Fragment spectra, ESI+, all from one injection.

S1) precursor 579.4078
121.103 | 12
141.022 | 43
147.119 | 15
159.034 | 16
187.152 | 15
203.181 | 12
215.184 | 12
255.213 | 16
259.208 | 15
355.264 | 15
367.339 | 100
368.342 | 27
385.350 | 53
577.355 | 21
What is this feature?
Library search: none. Formula: undetermined. RT = 417 s

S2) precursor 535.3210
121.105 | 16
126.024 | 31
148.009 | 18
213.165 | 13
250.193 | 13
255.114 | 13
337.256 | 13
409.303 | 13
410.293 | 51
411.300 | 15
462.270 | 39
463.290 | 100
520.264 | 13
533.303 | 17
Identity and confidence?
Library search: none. Candidate ion formulas, none certain: C30H48O6P+ (score 0.32, explains 79%). RT = 282 s

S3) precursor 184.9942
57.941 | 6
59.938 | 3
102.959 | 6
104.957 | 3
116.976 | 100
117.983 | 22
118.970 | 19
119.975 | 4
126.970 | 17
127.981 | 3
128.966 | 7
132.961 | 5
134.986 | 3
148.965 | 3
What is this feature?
Likely inorganic or metal-containing ion. Estimated probability 0.80. RT = 738 s

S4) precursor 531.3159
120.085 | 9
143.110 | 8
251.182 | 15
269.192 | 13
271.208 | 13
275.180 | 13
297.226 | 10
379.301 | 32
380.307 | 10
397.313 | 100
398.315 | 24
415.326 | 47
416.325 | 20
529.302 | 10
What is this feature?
Tentative composition C27H48O8P+. This scan alone may not settle the call. RT = 286 s

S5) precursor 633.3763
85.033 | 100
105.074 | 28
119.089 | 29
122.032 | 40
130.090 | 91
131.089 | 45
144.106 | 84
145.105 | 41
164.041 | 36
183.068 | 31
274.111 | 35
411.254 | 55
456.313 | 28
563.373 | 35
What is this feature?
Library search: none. Formula: undetermined. RT = 364 s

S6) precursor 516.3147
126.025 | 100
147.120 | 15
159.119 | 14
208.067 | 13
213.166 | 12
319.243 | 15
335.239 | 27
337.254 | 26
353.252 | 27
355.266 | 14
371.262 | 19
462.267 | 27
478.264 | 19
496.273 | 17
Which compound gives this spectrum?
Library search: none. Formula: undetermined. RT = 266 s

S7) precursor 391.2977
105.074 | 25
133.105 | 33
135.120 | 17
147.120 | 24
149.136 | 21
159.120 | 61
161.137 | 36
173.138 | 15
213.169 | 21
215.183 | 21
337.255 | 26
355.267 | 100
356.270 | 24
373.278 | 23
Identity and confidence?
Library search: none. Formula: undetermined. RT = 343 s

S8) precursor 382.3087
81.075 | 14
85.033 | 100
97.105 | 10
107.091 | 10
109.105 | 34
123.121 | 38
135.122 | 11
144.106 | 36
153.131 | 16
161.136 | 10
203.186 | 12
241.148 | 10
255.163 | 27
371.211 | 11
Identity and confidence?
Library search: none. Formula: undetermined. RT = 347 s

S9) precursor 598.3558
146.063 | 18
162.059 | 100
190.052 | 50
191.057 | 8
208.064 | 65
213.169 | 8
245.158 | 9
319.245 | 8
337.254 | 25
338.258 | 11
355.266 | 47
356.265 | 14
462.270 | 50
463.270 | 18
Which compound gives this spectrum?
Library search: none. Candidate ion formulas, none certain: C28H57NO8PS+ (score 0.09, explains 95%). RT = 363 s

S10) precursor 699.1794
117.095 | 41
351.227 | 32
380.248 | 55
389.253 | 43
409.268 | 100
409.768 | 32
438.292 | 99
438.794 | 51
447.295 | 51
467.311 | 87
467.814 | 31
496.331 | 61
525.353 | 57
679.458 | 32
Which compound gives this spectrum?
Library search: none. Formula: undetermined. RT = 691 s

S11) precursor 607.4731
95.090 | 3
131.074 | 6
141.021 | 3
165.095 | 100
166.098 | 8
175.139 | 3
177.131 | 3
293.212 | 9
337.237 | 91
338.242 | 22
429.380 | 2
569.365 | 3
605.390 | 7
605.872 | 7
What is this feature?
Tentative composition C38H64NaO4+. This ion alone may not settle the call. RT = 451 s

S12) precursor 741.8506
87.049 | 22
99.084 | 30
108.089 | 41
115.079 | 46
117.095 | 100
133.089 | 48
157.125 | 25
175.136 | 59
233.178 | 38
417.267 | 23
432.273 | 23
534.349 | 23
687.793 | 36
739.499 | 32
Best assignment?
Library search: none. Formula: undetermined. RT = 590 s

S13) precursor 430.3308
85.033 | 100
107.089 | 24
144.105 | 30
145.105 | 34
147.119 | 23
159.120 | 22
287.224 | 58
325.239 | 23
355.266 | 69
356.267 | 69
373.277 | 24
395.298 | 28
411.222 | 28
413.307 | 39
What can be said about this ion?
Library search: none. Formula: undetermined. Losses from the precursor: NH3 to 413.307. RT = 323 s

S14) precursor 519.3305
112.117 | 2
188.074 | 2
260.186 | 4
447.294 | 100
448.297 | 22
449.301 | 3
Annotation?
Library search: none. Candidate ion formulas, none certain: C25H47N2O9+ (score 0.19, explains 84%). RT = 312 s

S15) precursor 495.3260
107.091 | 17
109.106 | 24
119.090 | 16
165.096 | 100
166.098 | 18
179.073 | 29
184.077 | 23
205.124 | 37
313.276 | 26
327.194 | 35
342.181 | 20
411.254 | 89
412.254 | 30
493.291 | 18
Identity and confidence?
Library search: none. Formula: undetermined. RT = 386 s

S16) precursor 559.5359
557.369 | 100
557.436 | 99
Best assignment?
Likely inorganic or metal-containing ion. This scan alone may not settle the call. Estimated probability 0.76. RT = 693 s

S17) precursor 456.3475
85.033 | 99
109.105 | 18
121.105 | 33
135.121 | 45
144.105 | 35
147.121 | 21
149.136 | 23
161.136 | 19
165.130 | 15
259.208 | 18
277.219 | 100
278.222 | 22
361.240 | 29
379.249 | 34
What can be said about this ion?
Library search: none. Formula: undetermined. RT = 335 s

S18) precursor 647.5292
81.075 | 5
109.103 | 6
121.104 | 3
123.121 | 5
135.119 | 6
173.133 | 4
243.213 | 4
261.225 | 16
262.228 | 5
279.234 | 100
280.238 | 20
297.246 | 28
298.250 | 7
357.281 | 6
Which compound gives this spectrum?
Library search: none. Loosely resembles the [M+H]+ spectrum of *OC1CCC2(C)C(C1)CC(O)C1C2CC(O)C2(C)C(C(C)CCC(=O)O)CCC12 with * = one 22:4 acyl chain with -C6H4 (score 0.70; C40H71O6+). Formula: undetermined. RT = 373 s

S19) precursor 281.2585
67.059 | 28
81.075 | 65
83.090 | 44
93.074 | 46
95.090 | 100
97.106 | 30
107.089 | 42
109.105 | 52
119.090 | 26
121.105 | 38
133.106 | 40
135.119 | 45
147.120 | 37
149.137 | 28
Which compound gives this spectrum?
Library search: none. Formula: undetermined. RT = 408 s

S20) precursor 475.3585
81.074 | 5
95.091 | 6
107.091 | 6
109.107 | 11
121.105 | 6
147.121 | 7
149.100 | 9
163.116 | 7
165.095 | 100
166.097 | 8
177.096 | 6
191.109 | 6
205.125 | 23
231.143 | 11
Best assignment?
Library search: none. Candidate ion formulas, none certain: C25H51N2O4S+ (score 0.15, explains 68%). RT = 420 s

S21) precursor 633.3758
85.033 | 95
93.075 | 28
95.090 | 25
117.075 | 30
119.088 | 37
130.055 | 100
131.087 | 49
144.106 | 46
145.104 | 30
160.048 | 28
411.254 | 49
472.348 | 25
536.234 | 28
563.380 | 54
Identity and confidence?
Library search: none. Formula: undetermined. RT = 358 s

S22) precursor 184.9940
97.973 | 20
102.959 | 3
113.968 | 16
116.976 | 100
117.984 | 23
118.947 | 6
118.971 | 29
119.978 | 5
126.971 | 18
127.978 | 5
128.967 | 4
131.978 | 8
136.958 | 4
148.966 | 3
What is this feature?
Likely inorganic or metal-containing ion. Estimated probability 0.80. RT = 740 s

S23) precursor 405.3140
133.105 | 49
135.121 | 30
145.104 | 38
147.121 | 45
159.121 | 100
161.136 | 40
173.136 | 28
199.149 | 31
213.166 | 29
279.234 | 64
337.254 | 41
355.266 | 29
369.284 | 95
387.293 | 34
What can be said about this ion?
Tentative composition C27H42NaO+. This ion alone may not settle the call. Much of the strong signal is not assigned to this ion. RT = 359 s

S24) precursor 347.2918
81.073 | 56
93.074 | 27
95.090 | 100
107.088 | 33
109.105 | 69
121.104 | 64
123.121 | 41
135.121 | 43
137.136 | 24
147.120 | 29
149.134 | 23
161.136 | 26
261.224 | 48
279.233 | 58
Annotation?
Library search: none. Formula: undetermined. RT = 333 s

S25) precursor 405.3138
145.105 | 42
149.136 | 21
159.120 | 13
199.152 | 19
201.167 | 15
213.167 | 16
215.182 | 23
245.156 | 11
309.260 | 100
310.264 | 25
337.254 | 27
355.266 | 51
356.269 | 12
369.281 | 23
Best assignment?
Tentative composition C27H42NaO+. This ion alone may not settle the call. Much of the strong signal is not assigned to this ion. RT = 405 s

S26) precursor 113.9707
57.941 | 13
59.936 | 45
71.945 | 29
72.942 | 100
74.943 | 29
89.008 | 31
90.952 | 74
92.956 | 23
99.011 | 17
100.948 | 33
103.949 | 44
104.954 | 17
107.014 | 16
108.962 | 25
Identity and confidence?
Likely inorganic or metal-containing ion. Estimated probability 0.80. RT = 743 s

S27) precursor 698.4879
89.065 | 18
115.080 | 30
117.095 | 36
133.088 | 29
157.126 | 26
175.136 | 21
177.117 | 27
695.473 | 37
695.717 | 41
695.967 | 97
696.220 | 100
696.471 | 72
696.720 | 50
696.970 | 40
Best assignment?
Tentative composition C38H68NO10+. RT = 556 s

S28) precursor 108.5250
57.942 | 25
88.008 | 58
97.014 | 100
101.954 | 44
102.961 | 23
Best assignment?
Likely inorganic or metal-containing ion. This scan alone may not settle the call. Estimated probability 0.74. RT = 737 s

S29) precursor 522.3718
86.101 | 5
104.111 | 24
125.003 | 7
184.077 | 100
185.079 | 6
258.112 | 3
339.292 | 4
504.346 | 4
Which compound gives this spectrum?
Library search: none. Candidate ion formulas, none certain: C29H52N3O3S+ (score 0.11, explains 73%). RT = 411 s

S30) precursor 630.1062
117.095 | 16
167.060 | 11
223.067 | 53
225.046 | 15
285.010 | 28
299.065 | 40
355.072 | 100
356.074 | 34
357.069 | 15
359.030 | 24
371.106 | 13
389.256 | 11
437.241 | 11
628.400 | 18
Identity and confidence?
Likely siloxane background ion. Estimated probability 0.95. RT = 543 s

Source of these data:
Species: Mus musculus
Instrument: impact
Study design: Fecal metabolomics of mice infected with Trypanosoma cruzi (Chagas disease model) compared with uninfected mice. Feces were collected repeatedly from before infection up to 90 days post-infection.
Preparation in this study: Frozen fecal pellets extracted with 50% methanol; reverse-phase C18 LC-MS on a Bruker maXis Impact QTOF, ESI positive mode.
Method: LC-MS C18 positive ESI, maXis Impact
Material: feces
Time: day 3 post-infection
Infection phase: post
Extract: 50% methanol
Health: Chagas disease (infected)
Latitude and longitude as deposited: 32.84 N, 117.26 W
Treatment: Trypanosoma cruzi infection (CL+Luc)
